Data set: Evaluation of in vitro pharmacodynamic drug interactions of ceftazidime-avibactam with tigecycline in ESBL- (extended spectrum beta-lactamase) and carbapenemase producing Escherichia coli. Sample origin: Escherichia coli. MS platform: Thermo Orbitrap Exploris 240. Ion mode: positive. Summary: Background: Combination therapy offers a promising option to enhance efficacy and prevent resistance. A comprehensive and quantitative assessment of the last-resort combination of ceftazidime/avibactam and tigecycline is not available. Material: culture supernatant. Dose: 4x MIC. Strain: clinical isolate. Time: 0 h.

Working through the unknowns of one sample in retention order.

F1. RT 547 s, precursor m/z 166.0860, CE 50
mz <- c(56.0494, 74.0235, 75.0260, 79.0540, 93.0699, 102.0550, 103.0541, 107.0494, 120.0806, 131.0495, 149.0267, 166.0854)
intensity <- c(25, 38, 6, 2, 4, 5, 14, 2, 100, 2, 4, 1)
ion <- c("C3H6N+", "C2H4NO2+ (C7H8 lost)", NA, NA, NA, "C4H8NO2+ (C5H4 lost)", "C8H7+ (CH5NO2 lost)", NA, "C8H10N+ (CH2O2 lost)", NA, NA, "precursor")
Annotation: Composition C9H12NO2+; not identified further. Class: Carboxylic acids and derivatives. This scan alone may not settle the call. (p = 0.98)

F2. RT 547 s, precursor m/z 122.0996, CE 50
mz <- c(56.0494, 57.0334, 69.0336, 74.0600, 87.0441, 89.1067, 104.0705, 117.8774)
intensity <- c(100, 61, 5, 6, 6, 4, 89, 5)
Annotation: Unknown. The spectrum may be mixed.

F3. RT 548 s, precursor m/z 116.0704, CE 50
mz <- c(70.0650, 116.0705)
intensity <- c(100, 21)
ion <- c("C4H8N+ pyrrolinium (proline/pyrrolidine immonium)", "precursor")
Annotation: Proline, O=C(O)C1CCCN1; C5H9NO2, [M+H]+. No standard was run. Class: Carboxylic acids and derivatives. This scan alone may not settle the call. (p = 0.90).
Possible structures for C5H9NO2 [M+H]+ (probability): Proline, O=C(O)C1CCCN1, p=0.90; not listed, p=0.10

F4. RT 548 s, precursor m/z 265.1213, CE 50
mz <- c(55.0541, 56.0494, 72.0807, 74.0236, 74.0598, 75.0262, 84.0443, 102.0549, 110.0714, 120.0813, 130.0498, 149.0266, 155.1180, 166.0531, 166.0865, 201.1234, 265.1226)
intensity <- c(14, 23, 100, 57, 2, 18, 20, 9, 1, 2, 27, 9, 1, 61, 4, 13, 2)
ion <- c("C4H7+", "C3H6N+", "C4H10N+", "C2H4NO2+", NA, NA, "C4H6NO+", "C4H8NO2+", NA, NA, "C5H8NO3+", "C5H9O3S+", NA, "C5H12NO3S+ (C5H9NO lost)", "C9H12NO2+ (CH9NO2S lost)", "C9H17N2O3+ (CH4OS lost)", "precursor")
Annotation: [M+H]+ of C10H20N2O4S; a weak lead is CC(C)C(N)C(=O)NC(CC[S+](C)[O-])C(=O)O or something close to it. Class: Carboxylic acids and derivatives. (p = 0.65).
Possible structures for C10H20N2O4S [M+H]+ (probability): CC(C)C(N)C(=O)NC(CC[S+](C)[O-])C(=O)O, p=0.65; not listed, p=0.35

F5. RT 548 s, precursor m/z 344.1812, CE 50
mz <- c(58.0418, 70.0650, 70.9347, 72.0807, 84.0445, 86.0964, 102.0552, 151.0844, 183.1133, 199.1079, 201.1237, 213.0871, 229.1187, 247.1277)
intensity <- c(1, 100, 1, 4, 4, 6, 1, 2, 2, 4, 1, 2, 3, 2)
ion <- c(NA, "C4H8N+", NA, "C4H10N+", NA, "C5H12N+", NA, NA, NA, NA, NA, NA, NA, NA)
Annotation: [M+H]+ of C15H25N3O6; a weak lead is Pro-Glu-Val, CC(C)C(NC(=O)C(CCC(=O)O)NC(=O)C1CCCN1)C(=O)O or something close to it. (p = 0.53).
Possible structures for C15H25N3O6 [M+H]+ (probability): Pro-Glu-Val, CC(C)C(NC(=O)C(CCC(=O)O)NC(=O)C1CCCN1)C(=O)O, p=0.44; not listed, p=0.56

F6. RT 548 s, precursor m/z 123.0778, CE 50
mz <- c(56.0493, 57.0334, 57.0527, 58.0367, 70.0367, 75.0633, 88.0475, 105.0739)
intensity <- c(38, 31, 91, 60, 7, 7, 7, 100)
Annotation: By mass alone: 57.0334 C3H5O+, 56.0493 C3H6N+. The spectrum may be mixed.

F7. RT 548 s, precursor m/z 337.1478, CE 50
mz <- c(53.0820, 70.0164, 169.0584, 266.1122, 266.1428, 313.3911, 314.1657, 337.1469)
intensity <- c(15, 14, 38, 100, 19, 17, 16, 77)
ion <- c(NA, NA, "C5H10N2NaO3+", NA, NA, NA, NA, "precursor")
Annotation: Tentative composition C13H22N4NaO5+. (p = 0.57)

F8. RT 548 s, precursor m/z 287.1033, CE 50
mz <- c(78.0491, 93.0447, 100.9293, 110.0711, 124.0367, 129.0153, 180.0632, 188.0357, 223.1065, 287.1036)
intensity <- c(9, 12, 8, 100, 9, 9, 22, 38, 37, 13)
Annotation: Composition C10H20N2NaO4S+; not identified further. This scan alone may not settle the call.

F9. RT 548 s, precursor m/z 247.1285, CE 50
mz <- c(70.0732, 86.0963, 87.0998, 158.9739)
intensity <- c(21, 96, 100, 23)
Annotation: Composition C10H19N2O5+; not identified further. This scan alone may not settle the call. Much of the strong signal is not assigned to this ion.

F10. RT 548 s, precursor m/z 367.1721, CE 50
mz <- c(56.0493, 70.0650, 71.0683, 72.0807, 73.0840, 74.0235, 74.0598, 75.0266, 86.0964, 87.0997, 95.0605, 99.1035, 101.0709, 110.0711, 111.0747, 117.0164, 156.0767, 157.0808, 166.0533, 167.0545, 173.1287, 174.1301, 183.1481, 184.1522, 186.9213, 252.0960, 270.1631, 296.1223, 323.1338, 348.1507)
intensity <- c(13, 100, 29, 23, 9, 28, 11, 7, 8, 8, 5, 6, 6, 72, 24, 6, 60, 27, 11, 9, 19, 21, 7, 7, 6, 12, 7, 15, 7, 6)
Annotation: Likely formula C14H27N3O6S ([M+H]+, ion C14H28N3O6S+). Class: Polypeptides. The selected precursor is its M+1 isotope peak. (p = 0.92) The spectrum may be mixed.

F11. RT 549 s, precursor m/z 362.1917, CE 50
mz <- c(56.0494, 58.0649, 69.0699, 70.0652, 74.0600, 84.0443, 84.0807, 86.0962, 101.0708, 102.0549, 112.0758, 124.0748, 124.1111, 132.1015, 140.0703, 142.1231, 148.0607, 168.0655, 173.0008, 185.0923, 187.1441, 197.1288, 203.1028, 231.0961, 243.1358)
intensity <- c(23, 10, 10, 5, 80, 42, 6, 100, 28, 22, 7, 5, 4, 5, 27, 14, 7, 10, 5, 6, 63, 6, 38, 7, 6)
ion <- c("C3H6N+", "C3H8N+", "C5H9+", "C4H8N+", "C3H8NO+", "C4H6NO+", "C5H10N+", "C5H12N+", "C4H9N2O+", "C4H8NO2+", "C6H10NO+", "C7H10NO+", "C8H14N+", "C6H14NO2+", "C7H10NO2+", "C8H16NO+", "C5H10NO4+", "C8H10NO3+", NA, "C8H13N2O3+", "C9H19N2O2+", "C10H17N2O2+", "C8H15N2O4+", NA, NA)
Annotation: [M+H]+ of C15H27N3O7; a weak lead is Thr-Glu-Ile, CCC(C)C(NC(=O)C(CCC(=O)O)NC(=O)C(N)C(C)O)C(=O)O or something close to it. (p = 0.51).
Possible structures for C15H27N3O7 [M+H]+ (probability): Thr-Glu-Ile, CCC(C)C(NC(=O)C(CCC(=O)O)NC(=O)C(N)C(C)O)C(=O)O, p=0.17; Thr-Ile-Glu, CCC(C)C(NC(=O)C(N)C(C)O)C(=O)NC(CCC(=O)O)C(=O)O, p=0.03; not listed, p=0.80

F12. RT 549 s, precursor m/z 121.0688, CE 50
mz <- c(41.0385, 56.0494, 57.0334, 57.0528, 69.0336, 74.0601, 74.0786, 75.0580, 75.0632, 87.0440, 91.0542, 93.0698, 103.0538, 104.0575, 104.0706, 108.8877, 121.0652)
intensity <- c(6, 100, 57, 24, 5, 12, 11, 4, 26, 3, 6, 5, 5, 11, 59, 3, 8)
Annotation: Likely formula C4H9NO3 ([M+H]+, ion C4H10NO3+). Class: Carboxylic acids and derivatives. The selected precursor is its M+1 isotope peak. (p = 0.93)

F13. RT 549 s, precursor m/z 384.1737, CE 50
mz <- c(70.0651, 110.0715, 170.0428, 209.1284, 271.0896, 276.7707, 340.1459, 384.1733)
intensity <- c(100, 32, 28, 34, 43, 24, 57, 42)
ion <- c("C4H8N+", "C5H8N3+", "C5H9NNaO4+", "C11H17N2O2+", "C9H16N2NaO6+", NA, NA, "precursor")
Annotation: Likely formula C15H27N3O7 ([M+Na]+, ion C15H27N3NaO7+). (p = 0.89)

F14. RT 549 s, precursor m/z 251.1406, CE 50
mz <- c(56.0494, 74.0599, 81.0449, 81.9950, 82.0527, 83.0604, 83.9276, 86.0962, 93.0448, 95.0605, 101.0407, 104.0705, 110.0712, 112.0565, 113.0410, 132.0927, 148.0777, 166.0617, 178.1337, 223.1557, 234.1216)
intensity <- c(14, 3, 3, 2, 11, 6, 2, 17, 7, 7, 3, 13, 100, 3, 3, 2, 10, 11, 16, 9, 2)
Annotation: By mass alone: 104.0705 C4H10NO2+, 95.0605 C5H7N2+, 93.0448 C5H5N2+, 86.0962 C5H12N+, 83.0604 C4H7N2+, 56.0494 C3H6N+. Often a marker: 86.0962 (leucine or isoleucine immonium); isomers are possible. The spectrum may be mixed.

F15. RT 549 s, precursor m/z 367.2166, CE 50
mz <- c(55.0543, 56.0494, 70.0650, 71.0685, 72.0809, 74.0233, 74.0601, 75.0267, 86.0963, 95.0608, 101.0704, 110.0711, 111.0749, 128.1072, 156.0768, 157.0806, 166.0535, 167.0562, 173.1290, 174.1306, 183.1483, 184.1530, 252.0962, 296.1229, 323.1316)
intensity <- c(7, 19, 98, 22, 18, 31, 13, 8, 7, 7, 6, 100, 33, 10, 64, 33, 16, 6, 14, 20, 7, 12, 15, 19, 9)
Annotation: [M+H]+ of C17H27N5O4; a weak lead is CCC(C)C(NC(=O)C1CCCN1)C(=O)NC(Cc1cnc[nH]1)C(=O)O or something close to it. The selected precursor is its M+1 isotope peak. (p = 0.50)
